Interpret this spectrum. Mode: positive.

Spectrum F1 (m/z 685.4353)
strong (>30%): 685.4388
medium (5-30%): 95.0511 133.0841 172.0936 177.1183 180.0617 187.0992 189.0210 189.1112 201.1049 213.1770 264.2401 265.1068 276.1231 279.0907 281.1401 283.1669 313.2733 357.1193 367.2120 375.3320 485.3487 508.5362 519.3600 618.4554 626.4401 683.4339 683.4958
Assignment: Ion formula C42H63NaO4P+; adduct and structure open. Another ion of the same compound would help confirm this. Retention 10.6 min.

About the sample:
Mass spectrometer: maXis
Study design: Pseudomonas aeruginosa strains were grown as cultures with or without bicarbonate, and the agar medium was sampled at positions through its depth and width (3D sectioning) for metabolomics. The design compares several strains (PAO1, PA14, and two cystic fibrosis isolates) with and without bicarbonate, along with medium controls.
Run type: medium control
Study: Bicarbonate and Pseudomonas 3D
MassIVE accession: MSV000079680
